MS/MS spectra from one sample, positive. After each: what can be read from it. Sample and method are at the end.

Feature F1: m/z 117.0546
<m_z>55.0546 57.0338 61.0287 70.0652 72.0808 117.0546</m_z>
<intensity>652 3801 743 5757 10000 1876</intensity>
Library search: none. No confident formula. Losses from the precursor: C2H4O2 to 57.0338. Small ions: 61.0287 C2H5O2+, 57.0338 C3H5O+, 55.0546 C4H7+. Elutes at 91 s.

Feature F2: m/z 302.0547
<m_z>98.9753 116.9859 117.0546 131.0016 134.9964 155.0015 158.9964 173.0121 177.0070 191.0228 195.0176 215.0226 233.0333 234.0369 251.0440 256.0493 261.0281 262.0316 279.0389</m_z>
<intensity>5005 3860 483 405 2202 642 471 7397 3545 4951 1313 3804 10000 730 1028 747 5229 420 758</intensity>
Reads as metal adduct ion. Estimated probability 0.68. Elutes at 92 s.

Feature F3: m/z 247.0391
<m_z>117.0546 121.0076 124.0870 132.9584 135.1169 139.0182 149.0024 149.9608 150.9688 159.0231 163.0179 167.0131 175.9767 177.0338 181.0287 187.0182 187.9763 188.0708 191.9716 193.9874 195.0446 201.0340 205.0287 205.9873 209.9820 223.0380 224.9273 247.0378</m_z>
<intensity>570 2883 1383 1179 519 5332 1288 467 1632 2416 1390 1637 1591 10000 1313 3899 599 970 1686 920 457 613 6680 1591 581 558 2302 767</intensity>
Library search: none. No confident formula. Losses from the precursor: C2H2O to 205.0287, C2H4O2 to 187.0182. Small ions: 117.0546 C5H9O3+. Elutes at 92 s.

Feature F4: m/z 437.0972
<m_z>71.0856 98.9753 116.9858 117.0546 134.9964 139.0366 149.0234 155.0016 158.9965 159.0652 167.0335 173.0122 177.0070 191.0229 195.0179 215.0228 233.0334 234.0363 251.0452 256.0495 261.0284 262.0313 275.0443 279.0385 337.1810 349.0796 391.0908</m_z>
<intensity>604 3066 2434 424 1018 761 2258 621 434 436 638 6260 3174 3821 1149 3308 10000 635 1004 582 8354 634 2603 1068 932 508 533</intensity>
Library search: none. Ranked ion formulas (unconfirmed): C13H27O12P2+ (90% of fragment height); C14H21N4O10S+ (90% of fragment height); C18H23NaO9P+ (91% of fragment height). Losses from the precursor: C6H10O5 to 275.0443. Small ions: 71.0856 C5H11+. Elutes at 92 s.

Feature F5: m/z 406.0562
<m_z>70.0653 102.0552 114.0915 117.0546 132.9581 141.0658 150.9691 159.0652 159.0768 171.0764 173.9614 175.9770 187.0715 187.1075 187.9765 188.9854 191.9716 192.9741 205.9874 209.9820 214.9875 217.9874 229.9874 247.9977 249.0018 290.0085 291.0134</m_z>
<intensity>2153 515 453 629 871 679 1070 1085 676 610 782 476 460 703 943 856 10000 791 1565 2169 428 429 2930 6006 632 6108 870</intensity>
Reads as inorganic or metal-containing ion. Estimated probability 0.80. Elutes at 92 s.

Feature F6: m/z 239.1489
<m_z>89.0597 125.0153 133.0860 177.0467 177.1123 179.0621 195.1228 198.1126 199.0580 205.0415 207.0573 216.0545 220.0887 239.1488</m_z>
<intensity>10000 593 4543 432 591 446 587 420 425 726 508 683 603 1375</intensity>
[M+H]+ of C10H22O6; best candidate, uncertain: pentaethylene glycol, OCCOCCOCCOCCOCCO. Likely class: Organooxygen compounds. Estimated probability 0.53. Elutes at 92 s.
Assigned peaks: 239.1488 precursor; 195.1228 C8H19O5+ (loss of C2H4O); 177.1123 C8H17O4+ (loss of C2H6O2); 133.0860 C6H13O3+ (loss of C4H10O3); 89.0597 C4H9O2+ (loss of C6H14O4)
Chance of each structure for C10H22O6 [M+H]+: 0.53 pentaethylene glycol, OCCOCCOCCOCCOCCO; 0.47 other

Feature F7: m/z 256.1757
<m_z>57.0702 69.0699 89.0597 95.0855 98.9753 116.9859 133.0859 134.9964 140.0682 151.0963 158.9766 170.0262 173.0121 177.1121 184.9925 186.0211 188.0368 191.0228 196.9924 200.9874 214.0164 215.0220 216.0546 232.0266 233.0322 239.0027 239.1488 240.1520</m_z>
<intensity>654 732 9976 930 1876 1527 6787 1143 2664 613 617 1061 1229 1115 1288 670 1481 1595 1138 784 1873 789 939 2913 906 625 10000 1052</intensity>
Best ion formula, uncertain: C10H26NO6+. Estimated probability 0.54. Elutes at 93 s.
Assigned peaks: 239.1488 C10H23O6+ (loss of NH3); 177.1121 C8H17O4+ (loss of C2H9NO2); 151.0963 C6H15O4+ (loss of C4H11NO2); 133.0859 C6H13O3+ (loss of C4H13NO3); 95.0855 C7H11+ (loss of C3H15NO6); 89.0597 C4H9O2+ (loss of C6H17NO4); 69.0699 C5H9+ (loss of C5H17NO6); 57.0702 C4H9+ (loss of C6H17NO6)
Chance of each structure for C10H22O6 [M+NH4]+: 0.22 pentaethylene glycol, OCCOCCOCCOCCOCCO; 0.78 other

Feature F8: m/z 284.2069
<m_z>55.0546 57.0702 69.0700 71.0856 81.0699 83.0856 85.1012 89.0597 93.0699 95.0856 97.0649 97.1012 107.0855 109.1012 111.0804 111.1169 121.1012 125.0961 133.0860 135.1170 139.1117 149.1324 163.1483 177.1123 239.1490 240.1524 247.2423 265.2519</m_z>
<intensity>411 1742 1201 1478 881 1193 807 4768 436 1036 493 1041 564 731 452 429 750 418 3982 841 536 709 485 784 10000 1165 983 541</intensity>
Ion C12H30NO6+, likely [M+NH4]+ of C12H26O6; structure open. Estimated probability 0.86. Elutes at 93 s.
Assigned peaks: 239.1490 C10H23O6+ (loss of C2H7N); 149.1324 C11H17+ (loss of CH13NO6); 139.1117 C9H15O+ (loss of C3H15NO5); 135.1170 C10H15+ (loss of C2H15NO6); 133.0860 C6H13O3+ (loss of C6H17NO3); 125.0961 C8H13O+ (loss of C4H17NO5); 121.1012 C9H13+ (loss of C3H17NO6); 111.1169 C8H15+ (loss of C4H15NO6); 111.0804 C7H11O+ (loss of C5H19NO5); 109.1012 C8H13+ (loss of C4H17NO6); 107.0855 C8H11+ (loss of C4H19NO6); 97.1012 C7H13+ (loss of C5H17NO6); 97.0649 C6H9O+ (loss of C6H21NO5); 95.0856 C7H11+ (loss of C5H19NO6); 93.0699 C7H9+ (loss of C5H21NO6); 89.0597 C4H9O2+ (loss of C8H21NO4); 85.1012 C6H13+ (loss of C6H17NO6); 83.0856 C6H11+; 81.0699 C6H9+; 71.0856 C5H11+; 69.0700 C5H9+; 57.0702 C4H9+; 55.0546 C4H7+
Chance of each structure for C12H26O6 [M+NH4]+: 0.11 3,6,9,12,15-Pentaoxaheptadecan-1-ol, CCOCCOCCOCCOCCOCCO; 0.89 other

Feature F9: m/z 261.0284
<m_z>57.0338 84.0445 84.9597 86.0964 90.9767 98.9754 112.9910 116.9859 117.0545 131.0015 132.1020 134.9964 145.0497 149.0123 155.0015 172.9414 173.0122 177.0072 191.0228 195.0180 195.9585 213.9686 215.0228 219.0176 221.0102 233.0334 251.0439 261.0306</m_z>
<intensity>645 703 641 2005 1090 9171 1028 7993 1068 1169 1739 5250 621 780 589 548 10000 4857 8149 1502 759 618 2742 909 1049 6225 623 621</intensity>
Probably not a sample metabolite as such: calcium adduct ion, CaC8H13O7+. Estimated probability 0.82. Elutes at 96 s.

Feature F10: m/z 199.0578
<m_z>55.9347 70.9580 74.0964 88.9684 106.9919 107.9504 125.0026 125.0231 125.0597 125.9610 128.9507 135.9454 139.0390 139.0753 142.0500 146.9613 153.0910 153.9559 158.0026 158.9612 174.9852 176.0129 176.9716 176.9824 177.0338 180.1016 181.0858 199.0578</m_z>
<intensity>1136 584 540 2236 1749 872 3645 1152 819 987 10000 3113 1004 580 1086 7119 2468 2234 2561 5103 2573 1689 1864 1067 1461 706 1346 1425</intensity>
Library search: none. No confident formula. Small ions: 142.0500 C6H8NO3+, 125.0231 C6H5O3+. Elutes at 97 s.

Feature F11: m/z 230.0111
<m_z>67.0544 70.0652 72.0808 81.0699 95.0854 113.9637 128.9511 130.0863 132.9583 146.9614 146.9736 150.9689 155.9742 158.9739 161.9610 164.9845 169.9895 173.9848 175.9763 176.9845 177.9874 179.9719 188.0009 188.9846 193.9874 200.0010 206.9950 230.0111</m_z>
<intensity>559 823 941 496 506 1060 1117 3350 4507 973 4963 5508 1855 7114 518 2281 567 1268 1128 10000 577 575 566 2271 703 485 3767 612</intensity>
Reads as inorganic or metal-containing ion. Estimated probability 0.80. Elutes at 97 s.

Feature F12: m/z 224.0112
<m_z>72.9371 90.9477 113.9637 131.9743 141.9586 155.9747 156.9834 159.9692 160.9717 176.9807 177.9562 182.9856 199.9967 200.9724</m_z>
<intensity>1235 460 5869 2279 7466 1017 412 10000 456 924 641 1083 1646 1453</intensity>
Reads as inorganic or metal-containing ion. Estimated probability 0.80. Elutes at 97 s.

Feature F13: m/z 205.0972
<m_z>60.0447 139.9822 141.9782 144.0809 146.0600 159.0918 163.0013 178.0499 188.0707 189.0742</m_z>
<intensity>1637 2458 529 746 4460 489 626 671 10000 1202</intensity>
[M+H]+ of C11H12N2O2; best candidate, uncertain: Tryptophan, NC(Cc1c[nH]c2ccccc12)C(=O)O. Likely class: Indoles and derivatives. Estimated probability 0.62. Elutes at 97 s.
Assigned peaks: 188.0707 C11H10NO2+ (loss of NH3); 159.0918 C10H11N2+ (loss of CH2O2); 146.0600 C9H8NO+ (loss of C2H5NO); 144.0809 C10H10N+ (loss of CH3NO2); 60.0447 C2H6NO+ (loss of C9H7NO)
Chance of each structure for C11H12N2O2 [M+H]+: 0.62 Tryptophan, NC(Cc1c[nH]c2ccccc12)C(=O)O; 0.03 2-(1H-indol-3-ylmethylamino)acetic acid, O=C(O)CNCc1c[nH]c2ccccc12; 0.35 other

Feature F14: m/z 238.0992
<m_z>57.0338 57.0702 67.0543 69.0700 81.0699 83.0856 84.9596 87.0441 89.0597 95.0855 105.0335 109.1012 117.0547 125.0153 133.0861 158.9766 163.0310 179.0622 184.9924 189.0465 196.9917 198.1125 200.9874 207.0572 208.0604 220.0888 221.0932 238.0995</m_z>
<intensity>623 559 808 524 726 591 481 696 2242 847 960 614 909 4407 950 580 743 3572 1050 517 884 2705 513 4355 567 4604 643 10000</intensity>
[M+H]+ of C13H16ClNO, probably Ketamine, CNC1(c2ccccc2Cl)CCCCC1=O. Likely class: Benzene and substituted derivatives. Estimated probability 0.79. Elutes at 98 s.
Assigned peaks: 238.0995 precursor; 220.0888 C13H15ClN+ (loss of H2O); 207.0572 C12H12ClO+ (loss of CH5N); 189.0465 C12H10Cl+ (loss of CH7NO); 179.0622 C11H12Cl+ (loss of C2H5NO); 163.0310 C10H8Cl+ (loss of C3H9NO); 125.0153 C7H6Cl+ chlorobenzyl; 109.1012 C8H13+ (loss of C5H4ClNO); 105.0335 C7H5O+ (loss of C6H12ClN); 95.0855 C7H11+ (loss of C6H6ClNO); 83.0856 C6H11+ (loss of C7H6ClNO); 81.0699 C6H9+ (loss of C7H8ClNO); 69.0700 C5H9+ (loss of C8H8ClNO); 67.0543 C5H7+ (loss of C8H10ClNO); 57.0702 C4H9+ (loss of C9H8ClNO); 57.0338 C3H5O+ (loss of C10H12ClN)
Chance of each structure for C13H16ClNO [M+H]+: 0.79 Ketamine, CNC1(c2ccccc2Cl)CCCCC1=O; 0.05 1-(2-Chloro-N-methylbenzimidoyl)cyclopentanol, CN=C(c1ccccc1Cl)C1(O)CCCC1; 0.04 1-(2-chlorophenyl)-2-methyliminocyclohexan-1-ol, CN=C1CCCCC1(O)c1ccccc1Cl; 0.12 other

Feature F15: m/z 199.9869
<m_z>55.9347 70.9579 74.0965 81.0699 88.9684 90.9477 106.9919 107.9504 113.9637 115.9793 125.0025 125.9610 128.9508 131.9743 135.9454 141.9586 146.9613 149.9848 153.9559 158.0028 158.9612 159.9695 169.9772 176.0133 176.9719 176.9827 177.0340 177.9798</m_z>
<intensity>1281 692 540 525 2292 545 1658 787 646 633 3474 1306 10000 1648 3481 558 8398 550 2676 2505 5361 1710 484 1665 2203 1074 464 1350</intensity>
Reads as inorganic or metal-containing ion. Estimated probability 0.80. Elutes at 98 s.

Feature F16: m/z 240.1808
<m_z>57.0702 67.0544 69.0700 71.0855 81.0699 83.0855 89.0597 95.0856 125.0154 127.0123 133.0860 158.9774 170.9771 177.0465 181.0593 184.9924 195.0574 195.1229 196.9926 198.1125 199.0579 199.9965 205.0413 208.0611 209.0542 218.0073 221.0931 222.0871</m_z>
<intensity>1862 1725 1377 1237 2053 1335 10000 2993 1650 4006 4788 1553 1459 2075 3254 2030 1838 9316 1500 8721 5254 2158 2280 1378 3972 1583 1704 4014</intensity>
Best ion formula, uncertain: C10H26NO5+. This spectrum alone may not be enough to confirm it. Much of the strong signal is not assigned to this ion. Elutes at 98 s.

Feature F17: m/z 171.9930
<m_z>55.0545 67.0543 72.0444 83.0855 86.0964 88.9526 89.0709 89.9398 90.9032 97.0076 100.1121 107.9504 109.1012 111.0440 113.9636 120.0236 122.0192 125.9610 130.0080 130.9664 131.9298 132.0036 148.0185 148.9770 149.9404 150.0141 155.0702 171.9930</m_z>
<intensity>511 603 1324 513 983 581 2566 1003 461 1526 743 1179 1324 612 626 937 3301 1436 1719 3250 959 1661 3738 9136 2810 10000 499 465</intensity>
Reads as inorganic or metal-containing ion. Estimated probability 0.80. Elutes at 99 s.

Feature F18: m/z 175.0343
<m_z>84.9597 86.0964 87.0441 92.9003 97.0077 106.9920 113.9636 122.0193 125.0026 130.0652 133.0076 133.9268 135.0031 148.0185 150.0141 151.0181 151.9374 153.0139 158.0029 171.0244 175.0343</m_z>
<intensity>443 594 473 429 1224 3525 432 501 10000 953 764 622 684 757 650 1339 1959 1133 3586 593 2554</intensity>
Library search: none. No confident formula. Elutes at 100 s.

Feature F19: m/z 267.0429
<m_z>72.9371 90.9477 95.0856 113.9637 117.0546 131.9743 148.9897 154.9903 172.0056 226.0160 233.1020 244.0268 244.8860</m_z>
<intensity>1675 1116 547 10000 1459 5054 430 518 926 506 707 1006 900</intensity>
Probably not a sample metabolite as such: iron adduct ion, FeC10H15N2O3+. Estimated probability 0.81. Elutes at 101 s.

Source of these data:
Species: Baboon
MS platform: Q Exactive
Study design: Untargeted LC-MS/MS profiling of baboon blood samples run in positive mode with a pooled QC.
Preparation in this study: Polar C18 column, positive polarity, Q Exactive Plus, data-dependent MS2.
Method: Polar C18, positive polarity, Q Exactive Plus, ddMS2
Material: blood
Data set: UTEP Baboon Blood Polar-C18 Positive-Polarity QExactivePlus ddMS2
MassIVE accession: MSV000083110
